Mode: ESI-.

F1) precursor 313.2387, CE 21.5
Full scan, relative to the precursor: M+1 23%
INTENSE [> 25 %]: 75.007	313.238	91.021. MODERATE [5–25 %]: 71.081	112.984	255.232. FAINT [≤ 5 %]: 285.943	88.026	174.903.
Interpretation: Ion C18H33O4-, likely [M-H]- of C18H34O4; structure open. Some main peaks are unassigned, so the spectrum may be mixed. tR 1670 s.

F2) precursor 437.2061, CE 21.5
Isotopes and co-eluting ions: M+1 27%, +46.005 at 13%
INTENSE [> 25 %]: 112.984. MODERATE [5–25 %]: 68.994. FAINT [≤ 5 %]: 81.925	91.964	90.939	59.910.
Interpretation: Best ion formula, uncertain: C23H30N2NaO5-. This ion alone may not settle the call. tR 1694 s.

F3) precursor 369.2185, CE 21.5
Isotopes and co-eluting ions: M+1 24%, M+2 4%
INTENSE [> 25 %]: 295.182 [C19H23N2O-]	233.166 [C14H21N2O-]. MODERATE [5–25 %]: 232.987	112.984. FAINT [≤ 5 %]: 174.044	224.934.
Interpretation: Best ion formula, uncertain: C22H29N2O3-. A better scan would help confirm this. Estimated probability 0.72. tR 1698 s.

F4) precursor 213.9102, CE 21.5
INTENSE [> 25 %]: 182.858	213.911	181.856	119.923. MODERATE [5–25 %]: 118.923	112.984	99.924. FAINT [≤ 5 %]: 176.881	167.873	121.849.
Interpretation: Reads as inorganic or metal-containing ion. Estimated probability 0.80. tR 1701 s.

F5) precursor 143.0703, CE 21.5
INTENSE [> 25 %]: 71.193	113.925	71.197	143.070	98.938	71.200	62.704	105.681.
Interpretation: Reads as inorganic or metal-containing ion. Estimated probability 0.80. The spectrum may be mixed. tR 1703 s.

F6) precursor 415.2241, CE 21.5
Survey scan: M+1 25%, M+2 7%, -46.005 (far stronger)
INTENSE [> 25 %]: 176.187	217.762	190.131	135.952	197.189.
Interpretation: Best ion formula, uncertain: C23H31N2O5-. Some main peaks are unassigned, so the spectrum may be mixed. tR 1710 s.

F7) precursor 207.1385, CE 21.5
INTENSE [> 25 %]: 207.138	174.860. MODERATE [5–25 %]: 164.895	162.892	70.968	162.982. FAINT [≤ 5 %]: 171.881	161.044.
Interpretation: Reads as inorganic or metal-containing ion. Estimated probability 0.80. The spectrum may be mixed. tR 1710 s.

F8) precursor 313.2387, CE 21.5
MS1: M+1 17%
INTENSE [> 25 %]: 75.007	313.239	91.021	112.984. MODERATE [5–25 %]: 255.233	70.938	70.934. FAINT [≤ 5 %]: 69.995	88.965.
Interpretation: Ion C18H33O4-, likely [M-H]- of C18H34O4; structure open. Some main peaks are unassigned, so the spectrum may be mixed. tR 1710 s.

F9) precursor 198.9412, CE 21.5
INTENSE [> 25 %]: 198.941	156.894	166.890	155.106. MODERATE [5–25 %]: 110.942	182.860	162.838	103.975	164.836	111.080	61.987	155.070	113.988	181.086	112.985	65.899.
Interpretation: Reads as inorganic or metal-containing ion. Estimated probability 0.80. The spectrum may be mixed. tR 1714 s.

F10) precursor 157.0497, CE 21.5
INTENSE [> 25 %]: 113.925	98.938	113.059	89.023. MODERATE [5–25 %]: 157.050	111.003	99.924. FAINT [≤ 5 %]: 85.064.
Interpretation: Reads as inorganic or metal-containing ion. A better scan would help confirm this. Estimated probability 0.78. The spectrum may be mixed. tR 1716 s.

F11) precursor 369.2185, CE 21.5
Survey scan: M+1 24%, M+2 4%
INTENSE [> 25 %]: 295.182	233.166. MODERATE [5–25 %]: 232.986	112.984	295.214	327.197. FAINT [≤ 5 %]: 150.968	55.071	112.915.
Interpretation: Candidate ion formulas, none certain: C22H29N2O3-, score 0.87. Top candidate: [M-H]- of C22H30N2O3. Under C22H29N2O3-: main product ions: 327.197 C21H27O3-, 295.182 C19H23N2O-, 233.166 C14H21N2O-. tR 1721 s.

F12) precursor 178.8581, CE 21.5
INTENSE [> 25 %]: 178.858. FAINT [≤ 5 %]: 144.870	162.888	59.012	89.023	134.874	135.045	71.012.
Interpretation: Reads as inorganic or metal-containing ion. A better scan would help confirm this. Estimated probability 0.78. The spectrum may be mixed. tR 1722 s.

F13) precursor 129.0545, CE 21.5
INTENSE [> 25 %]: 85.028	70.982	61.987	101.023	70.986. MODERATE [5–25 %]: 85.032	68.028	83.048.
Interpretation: Unknown. The spectrum may be mixed. tR 1751 s.

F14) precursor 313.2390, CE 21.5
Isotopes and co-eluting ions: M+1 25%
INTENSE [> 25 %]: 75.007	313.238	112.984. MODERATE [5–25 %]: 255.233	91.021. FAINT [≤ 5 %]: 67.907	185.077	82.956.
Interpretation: Ion C18H33O4-, likely [M-H]- of C18H34O4; structure open. tR 1764 s.

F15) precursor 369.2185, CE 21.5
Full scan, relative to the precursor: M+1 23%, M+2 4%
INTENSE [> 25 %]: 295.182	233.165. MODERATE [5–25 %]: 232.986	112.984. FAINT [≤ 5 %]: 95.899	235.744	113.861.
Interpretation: Candidate ion formulas, none certain: C22H29N2O3-, score 0.87. Top candidate: [M-H]- of C22H30N2O3. Under C22H29N2O3-: fragment formulas: 295.182 C19H23N2O-, 233.165 C14H21N2O-. tR 1766 s.

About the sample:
Organism or sample type: Solanum lycopersicum
Mass spectrometer: Thermo Q Exactive Plus Orbitrap
This injection: strain: Moneymaker; method: C30 reversed phase, negative mode; treatment: hypoxia (48 h waterlogging); material: roots; extract: isopropanol/chloroform/methanol lipid extraction; chromatography: Reversed phase; Thermo Accucore C30 (150 x 2.1mm,2.6um)
Data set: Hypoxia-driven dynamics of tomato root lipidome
